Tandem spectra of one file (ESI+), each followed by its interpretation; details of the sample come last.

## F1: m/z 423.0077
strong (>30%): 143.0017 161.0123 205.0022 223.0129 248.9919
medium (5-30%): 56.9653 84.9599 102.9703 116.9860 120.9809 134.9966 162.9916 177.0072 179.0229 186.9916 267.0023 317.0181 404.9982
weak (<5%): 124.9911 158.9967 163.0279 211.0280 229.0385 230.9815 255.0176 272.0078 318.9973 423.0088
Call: Likely metal adduct ion. tR 1.2 min.

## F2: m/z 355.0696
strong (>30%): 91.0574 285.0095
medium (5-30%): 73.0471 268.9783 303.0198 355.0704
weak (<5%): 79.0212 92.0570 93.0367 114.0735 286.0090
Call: Likely siloxane background ion. tR 0.4 min.

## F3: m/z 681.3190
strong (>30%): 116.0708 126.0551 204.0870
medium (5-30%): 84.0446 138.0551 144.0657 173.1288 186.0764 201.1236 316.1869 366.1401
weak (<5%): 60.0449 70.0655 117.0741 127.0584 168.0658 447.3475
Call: Likely formula C28H48N4O15 ([M+H]+, ion C28H49N4O15+). tR 4.1 min.
Peaks:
70.0655 = C4H8N+
84.0446 = C4H6NO+
116.0708 = C5H10NO2+
126.0551 = C6H8NO2+
138.0551 = C7H8NO2+
144.0657 = C6H10NO3+
168.0658 = C8H10NO3+
173.1288 = C8H17N2O2+
186.0764 = C8H12NO4+
201.1236 = C9H17N2O3+
204.0870 = C8H14NO5+
316.1869 = C14H26N3O5+
366.1401 = C14H24NO10+

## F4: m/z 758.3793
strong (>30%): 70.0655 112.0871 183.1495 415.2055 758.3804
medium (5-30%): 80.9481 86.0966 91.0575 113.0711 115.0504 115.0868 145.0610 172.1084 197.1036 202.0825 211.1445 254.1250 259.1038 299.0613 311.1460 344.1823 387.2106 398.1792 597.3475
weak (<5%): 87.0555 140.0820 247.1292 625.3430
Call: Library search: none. No formula scored well. Fragments with one fitting formula: 172.1084 C7H14N3O2+, 145.0610 C5H9N2O3+, 115.0868 C5H11N2O+, 115.0504 C4H7N2O2+, 113.0711 C5H9N2O+, 112.0871 C5H10N3+, 86.0966 C5H12N+, 70.0655 C4H8N+. Commonly read as 70.0655 (proline immonium), though other structures fit. tR 3.1 min.

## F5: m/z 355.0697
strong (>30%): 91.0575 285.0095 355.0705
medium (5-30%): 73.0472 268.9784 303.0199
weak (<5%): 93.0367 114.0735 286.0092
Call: Likely siloxane background ion. tR 0.0 min.

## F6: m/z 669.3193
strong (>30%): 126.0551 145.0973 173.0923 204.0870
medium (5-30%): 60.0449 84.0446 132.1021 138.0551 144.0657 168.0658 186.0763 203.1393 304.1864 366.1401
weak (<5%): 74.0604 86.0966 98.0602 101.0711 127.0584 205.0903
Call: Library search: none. No formula scored well. Fragments with one fitting formula: 173.0923 C7H13N2O3+, 168.0658 C8H10NO3+, 145.0973 C6H13N2O2+, 144.0657 C6H10NO3+, 138.0551 C7H8NO2+, 132.1021 C6H14NO2+, 126.0551 C6H8NO2+, 84.0446 C4H6NO+, 60.0449 C2H6NO+. Commonly read as 84.0446 (glutamate or glutamine fragment), though other structures fit. tR 2.3 min.

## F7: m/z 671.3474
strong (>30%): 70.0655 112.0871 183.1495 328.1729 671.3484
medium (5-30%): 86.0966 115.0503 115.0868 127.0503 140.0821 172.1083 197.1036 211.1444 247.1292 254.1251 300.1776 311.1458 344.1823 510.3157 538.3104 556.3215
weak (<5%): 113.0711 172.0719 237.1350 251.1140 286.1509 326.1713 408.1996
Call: Best ion formula, uncertain: C32H47N8O8+. The call may need more than this one scan. tR 3.1 min.
Peaks:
70.0655 = C4H8N+
86.0966 = C5H12N+
112.0871 = C5H10N3+
113.0711 = C5H9N2O+
115.0503 = C4H7N2O2+
115.0868 = C5H11N2O+
127.0503 = C5H7N2O2+
140.0821 = C6H10N3O+
172.0719 = C6H10N3O3+
172.1083 = C7H14N3O2+
183.1495 = C10H19N2O+
197.1036 = C8H13N4O2+
211.1444 = C11H19N2O2+
247.1292 = C10H19N2O5+
254.1251 = C10H16N5O3+
326.1713 = C15H24N3O5+
510.3157 = C24H42N6O6+•
538.3104 = C25H42N6O7+•
671.3484 = C32H47N8O8+ (precursor)

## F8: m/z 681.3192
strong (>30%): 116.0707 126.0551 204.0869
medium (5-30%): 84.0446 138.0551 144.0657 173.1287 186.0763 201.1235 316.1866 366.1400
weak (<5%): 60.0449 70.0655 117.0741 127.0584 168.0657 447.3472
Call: Likely formula C28H48N4O15 ([M+H]+, ion C28H49N4O15+). tR 4.4 min.
Peaks:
70.0655 = C4H8N+
84.0446 = C4H6NO+
116.0707 = C5H10NO2+
126.0551 = C6H8NO2+
138.0551 = C7H8NO2+
144.0657 = C6H10NO3+
173.1287 = C8H17N2O2+
186.0763 = C8H12NO4+
201.1235 = C9H17N2O3+
204.0869 = C8H14NO5+
316.1866 = C14H26N3O5+
366.1400 = C14H24NO10+

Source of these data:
Source: Micrurus nigrocinctus
MS platform: Q Exactive
Preparation in this study: Venom analysed by top-down LC-MS/MS on a Q Exactive, either native or after disulfide reduction.
Run details: material: venom; treatment: native (no reduction)
Study: Micrurus Top-down Venom Proteomics
Keywords: Micrurus, Snake Venom, Top-down Proteomics, Top-down Venomics
